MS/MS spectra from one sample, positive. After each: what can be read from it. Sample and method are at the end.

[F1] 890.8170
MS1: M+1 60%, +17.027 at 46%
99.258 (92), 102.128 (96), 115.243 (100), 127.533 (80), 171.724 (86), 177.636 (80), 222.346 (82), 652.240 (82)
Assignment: Tentative composition C56H108NO6+. A better scan would help confirm this. Some main peaks are unassigned, so the spectrum may be mixed. Retention 717 s. Collision energy 23.

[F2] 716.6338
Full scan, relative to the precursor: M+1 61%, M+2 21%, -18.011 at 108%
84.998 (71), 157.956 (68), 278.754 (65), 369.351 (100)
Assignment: Tentatively the lipid CE 22:5 (C49H78O2, [M+NH4]+). Some main peaks are unassigned, so the spectrum may be mixed. Retention 718 s. Collision energy 23.

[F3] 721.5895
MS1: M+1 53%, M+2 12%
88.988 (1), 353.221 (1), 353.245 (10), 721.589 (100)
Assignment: Tentatively the lipid CE 22:5 (C49H78O2, [M+Na]+). A better scan would help confirm this. Retention 719 s. Collision energy 23.

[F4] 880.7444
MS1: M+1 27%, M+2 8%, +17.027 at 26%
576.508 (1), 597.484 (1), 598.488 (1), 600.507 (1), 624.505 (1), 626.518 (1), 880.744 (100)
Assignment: Tentative composition C55H100NaO6+. What was isolated is the M+1 isotope of that ion. Retention 720 s. Collision energy 23.

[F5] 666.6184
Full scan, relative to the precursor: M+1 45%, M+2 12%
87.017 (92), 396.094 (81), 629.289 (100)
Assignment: Tentative composition C45H80NO2+. This ion alone may not settle the call. Retention 719 s. Collision energy 23.

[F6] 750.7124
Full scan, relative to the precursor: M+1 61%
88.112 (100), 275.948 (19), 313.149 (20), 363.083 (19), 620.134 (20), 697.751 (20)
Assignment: Tentative composition C51H92NO2+. Retention 719 s. Collision energy 23.

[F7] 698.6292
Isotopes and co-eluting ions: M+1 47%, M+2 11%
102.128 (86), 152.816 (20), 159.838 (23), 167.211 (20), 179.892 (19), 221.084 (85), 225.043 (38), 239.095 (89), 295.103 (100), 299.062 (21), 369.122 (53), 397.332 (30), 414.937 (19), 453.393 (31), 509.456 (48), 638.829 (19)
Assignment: Ion formula C42H84NO6+; adduct and structure open. A better scan would help confirm this. Retention 717 s. Collision energy 23.

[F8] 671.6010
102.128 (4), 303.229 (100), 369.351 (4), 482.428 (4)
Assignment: Ion formula C40H80NO6+; adduct and structure open. What was isolated is the M+1 isotope of that ion. The spectrum may be mixed. Retention 720 s. Collision energy 23.

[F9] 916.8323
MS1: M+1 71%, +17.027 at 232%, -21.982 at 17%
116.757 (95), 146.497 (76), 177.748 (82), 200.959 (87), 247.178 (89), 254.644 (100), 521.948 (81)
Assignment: Tentative composition C58H110NO6+. Some main peaks are unassigned, so the spectrum may be mixed. Retention 721 s. Collision energy 23.

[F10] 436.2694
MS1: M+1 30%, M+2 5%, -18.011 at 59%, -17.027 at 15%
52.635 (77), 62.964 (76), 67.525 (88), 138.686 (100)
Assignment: Tentative composition C24H38NO6+. A better scan would help confirm this. Some main peaks are unassigned, so the spectrum may be mixed. Retention 719 s. Collision energy 23.

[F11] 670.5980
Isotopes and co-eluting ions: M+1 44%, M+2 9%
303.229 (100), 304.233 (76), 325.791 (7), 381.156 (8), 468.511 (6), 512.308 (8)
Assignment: Ion formula C40H80NO6+; adduct and structure open. A better scan would help confirm this. Retention 719 s. Collision energy 23.

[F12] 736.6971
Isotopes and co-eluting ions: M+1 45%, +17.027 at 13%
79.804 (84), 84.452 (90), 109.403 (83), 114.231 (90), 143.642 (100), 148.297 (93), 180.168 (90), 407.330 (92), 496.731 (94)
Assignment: Tentative composition C50H90NO2+. A better scan would help confirm this. Some main peaks are unassigned, so the spectrum may be mixed. Retention 721 s. Collision energy 23.

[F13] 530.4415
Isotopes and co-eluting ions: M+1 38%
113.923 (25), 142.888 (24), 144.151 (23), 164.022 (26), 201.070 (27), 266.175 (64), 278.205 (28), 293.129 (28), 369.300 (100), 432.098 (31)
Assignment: Fragments: 369.300 C22H41O4+, 266.175 C15H24NO3+. Tentative composition C30H60NO6+. Retention 717 s. Collision energy 23.

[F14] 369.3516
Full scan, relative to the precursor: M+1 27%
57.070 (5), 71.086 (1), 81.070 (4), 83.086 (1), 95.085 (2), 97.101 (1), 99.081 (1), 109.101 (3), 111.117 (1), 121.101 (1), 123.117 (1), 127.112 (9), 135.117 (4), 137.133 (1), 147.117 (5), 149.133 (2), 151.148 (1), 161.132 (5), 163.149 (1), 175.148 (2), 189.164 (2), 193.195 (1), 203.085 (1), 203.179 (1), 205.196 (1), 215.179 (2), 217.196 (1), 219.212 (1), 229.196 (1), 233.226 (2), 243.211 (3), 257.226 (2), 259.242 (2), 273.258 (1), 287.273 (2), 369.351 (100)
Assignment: Main product ions: 161.132 C12H17+, 147.117 C11H15+, 57.070 C4H9+. Ion formula C27H45+; adduct and structure open. Retention 721 s. Collision energy 23.

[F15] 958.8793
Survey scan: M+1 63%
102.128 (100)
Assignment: Tentative composition C61H116NO6+. Retention 720 s. Collision energy 23.

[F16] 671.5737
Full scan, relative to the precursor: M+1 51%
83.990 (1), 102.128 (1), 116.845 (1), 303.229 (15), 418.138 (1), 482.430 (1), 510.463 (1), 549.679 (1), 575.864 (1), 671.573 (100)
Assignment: Tentatively the lipid CE 18:2 (C45H76O2, [M+Na]+). This ion alone may not settle the call. Retention 718 s. Collision energy 23.

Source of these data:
Sample origin: Homo sapiens
Mass spectrometer: Thermo Orbitrap Exploris 240
Run details: treatment: mock infection; time: 72 hours post infection; material: cultured fibroblast cells; strain: HFF-hTERT fibroblasts; sample source: Primary human fibroblast cells (HFF); infection status: Uninfected
Title: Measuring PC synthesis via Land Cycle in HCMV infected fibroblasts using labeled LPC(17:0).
